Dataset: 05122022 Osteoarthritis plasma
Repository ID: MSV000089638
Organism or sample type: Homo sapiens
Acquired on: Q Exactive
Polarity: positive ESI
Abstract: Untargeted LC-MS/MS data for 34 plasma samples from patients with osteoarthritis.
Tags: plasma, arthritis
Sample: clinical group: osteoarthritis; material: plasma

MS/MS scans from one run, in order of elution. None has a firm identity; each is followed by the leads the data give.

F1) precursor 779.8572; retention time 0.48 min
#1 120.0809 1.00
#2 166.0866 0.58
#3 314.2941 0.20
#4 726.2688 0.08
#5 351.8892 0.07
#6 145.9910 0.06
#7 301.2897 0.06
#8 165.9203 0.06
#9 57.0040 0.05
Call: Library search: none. No confident formula. Small ions: 166.0866 C9H12NO2+, 120.0809 C8H10N+. Possible markers: 120.0809 (phenylalanine immonium).

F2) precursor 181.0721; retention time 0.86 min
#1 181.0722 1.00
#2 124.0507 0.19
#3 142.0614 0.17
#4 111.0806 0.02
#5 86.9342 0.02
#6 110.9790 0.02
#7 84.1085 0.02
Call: [M+H]+ of C7H8N4O2; best candidate, uncertain: Theophylline, Cn1c(=O)c2[nH]cnc2n(C)c1=O.
Annotated peaks: 124.0507 = C5H6N3O+ | 142.0614 = C5H8N3O2+ | 181.0722 = precursor
Candidates for C7H8N4O2 [M+H]+, with the chance of each: Theophylline, Cn1c(=O)c2[nH]cnc2n(C)c1=O 55% | Paraxanthine, Cn1c(O)nc2ncn(C)c2c1=O 12% | Cn1c2ncnc-2c(O)n(C)c1=O 8% | other 25%

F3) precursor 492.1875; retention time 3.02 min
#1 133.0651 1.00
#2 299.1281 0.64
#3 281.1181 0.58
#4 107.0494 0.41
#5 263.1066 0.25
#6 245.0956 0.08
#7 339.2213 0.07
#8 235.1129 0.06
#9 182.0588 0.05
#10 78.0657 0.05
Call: [M+NH4]+ of C24H26O10; a weak lead is Enterolactone 3''-glucuronide, O=C1OCC(Cc2cccc(OC3OC(C(=O)O)C(O)C(O)C3O)c2)C1Cc1cccc(O)c1 or something close to it.
Annotated peaks: 107.0494 = C7H7O+ | 133.0651 = C9H9O+ | 235.1129 = C17H15O+ | 245.0956 = C18H13O+ | 263.1066 = C18H15O2+ | 281.1181 = C18H17O3+ | 299.1281 = C18H19O4+
Candidates for C24H26O10 [M+NH4]+, with the chance of each: Enterolactone 3''-glucuronide, O=C1OCC(Cc2cccc(OC3OC(C(=O)O)C(O)C(O)C3O)c2)C1Cc1cccc(O)c1 26% | Enterolactone 3'-glucuronide, O=C1OCC(Cc2cccc(O)c2)C1Cc1cccc(OC2OC(C(=O)O)C(O)C(O)C2O)c1 24% | other 50%

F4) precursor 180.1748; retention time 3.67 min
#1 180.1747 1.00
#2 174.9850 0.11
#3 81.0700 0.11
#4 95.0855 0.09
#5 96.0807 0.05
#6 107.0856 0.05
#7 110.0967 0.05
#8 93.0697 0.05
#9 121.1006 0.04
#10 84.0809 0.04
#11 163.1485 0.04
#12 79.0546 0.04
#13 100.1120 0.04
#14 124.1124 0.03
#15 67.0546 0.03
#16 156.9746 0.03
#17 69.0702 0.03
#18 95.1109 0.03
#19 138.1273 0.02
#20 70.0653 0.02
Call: The ion is C12H22N+. Possibly formed in the source.
Annotated peaks: 67.0546 = C5H7+ | 69.0702 = C5H9+ | 70.0653 = C4H8N+ | 79.0546 = C6H7+ | 81.0700 = C6H9+ | 84.0809 = C5H10N+ | 93.0697 = C7H9+ | 95.0855 = C7H11+ | 96.0807 = C6H10N+ | 100.1120 = C6H14N+ | 107.0856 = C8H11+ | 110.0967 = C7H12N+ | 121.1006 = C9H13+ | 124.1124 = C8H14N+ | 138.1273 = C9H16N+ | 163.1485 = C12H19+ | 180.1747 = precursor

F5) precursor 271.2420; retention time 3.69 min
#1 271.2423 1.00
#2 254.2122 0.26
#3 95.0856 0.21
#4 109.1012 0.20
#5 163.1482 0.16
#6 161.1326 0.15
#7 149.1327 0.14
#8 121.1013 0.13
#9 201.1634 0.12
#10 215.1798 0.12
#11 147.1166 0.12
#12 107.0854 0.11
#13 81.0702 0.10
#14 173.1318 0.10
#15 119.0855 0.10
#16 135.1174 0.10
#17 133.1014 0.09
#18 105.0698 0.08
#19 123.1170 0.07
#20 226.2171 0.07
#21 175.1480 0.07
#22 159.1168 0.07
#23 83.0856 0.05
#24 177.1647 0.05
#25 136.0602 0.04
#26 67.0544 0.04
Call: The ion is C20H31+.
Annotated peaks: 67.0544 = C5H7+ | 81.0702 = C6H9+ | 83.0856 = C6H11+ | 95.0856 = C7H11+ | 105.0698 = C8H9+ | 107.0854 = C8H11+ | 109.1012 = C8H13+ | 119.0855 = C9H11+ | 121.1013 = C9H13+ | 123.1170 = C9H15+ | 133.1014 = C10H13+ | 135.1174 = C10H15+ | 147.1166 = C11H15+ | 149.1327 = C11H17+ | 159.1168 = C12H15+ | 161.1326 = C12H17+ | 163.1482 = C12H19+ | 173.1318 = C13H17+ | 175.1480 = C13H19+ | 177.1647 = C13H21+ | 201.1634 = C15H21+ | 215.1798 = C16H23+ | 271.2423 = precursor

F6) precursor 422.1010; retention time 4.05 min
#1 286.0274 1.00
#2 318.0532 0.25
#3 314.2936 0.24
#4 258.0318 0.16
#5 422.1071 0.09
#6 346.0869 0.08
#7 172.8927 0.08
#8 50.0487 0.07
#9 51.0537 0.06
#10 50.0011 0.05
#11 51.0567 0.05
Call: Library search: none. Tentative formulas, best first: C20H21ClNO7+ (score 0.29, explains 49%).

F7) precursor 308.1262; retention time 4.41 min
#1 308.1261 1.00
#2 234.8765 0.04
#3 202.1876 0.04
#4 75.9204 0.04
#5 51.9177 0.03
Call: The ion is C17H19NNaO3+. Another ion of the same compound would help confirm this.

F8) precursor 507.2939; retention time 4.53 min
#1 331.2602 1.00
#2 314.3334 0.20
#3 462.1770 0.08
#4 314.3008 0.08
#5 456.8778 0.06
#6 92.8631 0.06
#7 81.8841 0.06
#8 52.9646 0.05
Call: Tentative composition C26H44NaO8+.
Annotated peaks: 331.2602 = C20H36NaO2+
